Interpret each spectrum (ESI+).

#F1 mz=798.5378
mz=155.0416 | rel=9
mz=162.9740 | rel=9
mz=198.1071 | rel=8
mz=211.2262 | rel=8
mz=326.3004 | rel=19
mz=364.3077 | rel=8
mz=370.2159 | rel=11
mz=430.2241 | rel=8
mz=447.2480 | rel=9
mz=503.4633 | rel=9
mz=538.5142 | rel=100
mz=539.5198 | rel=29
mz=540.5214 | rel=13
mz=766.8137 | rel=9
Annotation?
Tentatively the lipid SHexCer 34:0;O3 (C40H79NO12S, [M+H]+). Confidence 0.57. Elutes at 144 s.
Assigned peaks: m/z 447.2480 C18H39O12+; m/z 503.4633 C30H63O5+

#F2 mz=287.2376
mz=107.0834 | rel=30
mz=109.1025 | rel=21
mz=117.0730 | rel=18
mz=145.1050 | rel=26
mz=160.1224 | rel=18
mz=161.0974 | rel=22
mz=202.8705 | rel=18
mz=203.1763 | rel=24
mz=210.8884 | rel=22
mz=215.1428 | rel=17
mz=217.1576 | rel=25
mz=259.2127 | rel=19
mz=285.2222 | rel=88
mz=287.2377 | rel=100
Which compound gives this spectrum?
The ion is C20H31O+. Elutes at 175 s.

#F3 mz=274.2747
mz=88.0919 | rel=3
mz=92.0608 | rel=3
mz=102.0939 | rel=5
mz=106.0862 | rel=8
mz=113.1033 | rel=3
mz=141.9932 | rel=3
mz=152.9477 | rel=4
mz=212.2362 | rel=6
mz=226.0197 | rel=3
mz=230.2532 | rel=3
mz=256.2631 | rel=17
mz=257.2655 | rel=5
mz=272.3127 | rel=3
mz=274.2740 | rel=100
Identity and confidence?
Best ion formula, uncertain: C16H36NO2+. Elutes at 597 s.

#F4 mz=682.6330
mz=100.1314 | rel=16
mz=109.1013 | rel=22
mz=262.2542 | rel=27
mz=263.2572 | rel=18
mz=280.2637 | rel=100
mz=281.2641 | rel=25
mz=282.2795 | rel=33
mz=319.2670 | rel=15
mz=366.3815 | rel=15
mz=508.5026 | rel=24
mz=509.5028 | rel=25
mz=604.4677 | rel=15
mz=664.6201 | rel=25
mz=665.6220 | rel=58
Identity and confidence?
Best ion formula, uncertain: C42H84NO5+. Elutes at 660 s.

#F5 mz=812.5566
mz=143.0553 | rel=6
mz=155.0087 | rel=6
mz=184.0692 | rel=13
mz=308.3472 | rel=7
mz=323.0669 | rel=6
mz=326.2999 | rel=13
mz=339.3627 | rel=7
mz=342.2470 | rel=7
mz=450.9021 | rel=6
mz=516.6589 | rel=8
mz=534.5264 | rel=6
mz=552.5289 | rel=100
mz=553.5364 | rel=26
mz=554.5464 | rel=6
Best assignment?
Best ion formula, uncertain: C41H82NO12S+. Confidence 0.57. Elutes at 684 s.
Assigned peaks: m/z 339.3627 C23H47O+; m/z 342.2470 C19H36NO2S+; m/z 534.5264 C35H68NO2+

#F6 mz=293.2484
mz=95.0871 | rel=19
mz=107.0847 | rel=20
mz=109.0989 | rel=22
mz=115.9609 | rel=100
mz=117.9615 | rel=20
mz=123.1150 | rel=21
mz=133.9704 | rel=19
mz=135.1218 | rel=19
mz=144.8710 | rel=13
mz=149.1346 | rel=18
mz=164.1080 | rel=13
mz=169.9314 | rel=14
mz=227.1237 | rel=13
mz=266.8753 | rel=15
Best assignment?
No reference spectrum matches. No formula scored well. Low-mass fragments fit 95.0871 C7H11+. Elutes at 766 s.

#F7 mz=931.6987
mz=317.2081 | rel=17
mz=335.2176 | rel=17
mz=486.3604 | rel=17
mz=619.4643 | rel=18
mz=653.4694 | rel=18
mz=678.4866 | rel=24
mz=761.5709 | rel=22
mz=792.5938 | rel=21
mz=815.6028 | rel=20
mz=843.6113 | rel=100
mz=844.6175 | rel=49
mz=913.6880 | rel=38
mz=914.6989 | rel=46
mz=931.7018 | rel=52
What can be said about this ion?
Best ion formula, uncertain: C57H96NaO8+. Elutes at 889 s.
Assigned peaks: m/z 335.2176 C18H32NaO4+; m/z 653.4694 C39H66NaO6+; m/z 843.6113 C52H84NaO7+ (loss of C5H12O); m/z 913.6880 C57H94NaO7+ (loss of H2O); m/z 931.7018 precursor

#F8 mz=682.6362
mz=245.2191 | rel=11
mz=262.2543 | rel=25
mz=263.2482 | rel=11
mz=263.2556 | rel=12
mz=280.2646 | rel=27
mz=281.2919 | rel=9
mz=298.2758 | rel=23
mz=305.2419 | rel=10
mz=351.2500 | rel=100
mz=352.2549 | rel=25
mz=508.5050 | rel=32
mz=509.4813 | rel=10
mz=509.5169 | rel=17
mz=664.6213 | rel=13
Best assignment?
Tentatively the lipid Cer 42:1;O4 (C42H83NO5, [M+H]+). Confidence 0.57. Elutes at 892 s.
Assigned peaks: m/z 262.2543 C18H32N+; m/z 280.2646 C18H34NO+; m/z 298.2758 C18H36NO2+; m/z 351.2500 C21H35O4+; m/z 508.5050 C33H66NO2+; m/z 664.6213 C42H82NO4+ (loss of H2O)

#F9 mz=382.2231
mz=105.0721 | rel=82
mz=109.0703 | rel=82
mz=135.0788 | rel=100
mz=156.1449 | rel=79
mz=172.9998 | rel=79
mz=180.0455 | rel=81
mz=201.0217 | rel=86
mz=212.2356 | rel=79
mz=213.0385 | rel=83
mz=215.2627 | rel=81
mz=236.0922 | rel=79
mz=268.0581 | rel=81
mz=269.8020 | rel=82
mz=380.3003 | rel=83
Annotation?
Best ion formula, uncertain: C20H32NO6+. Elutes at 1129 s.

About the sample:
Sample origin: Homo sapiens
Mass spectrometer: maXis
Study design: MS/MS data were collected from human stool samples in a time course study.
Method: maXis instrument, MS/MS
Material: stool
Data set: Human Stool Study from Human Stool
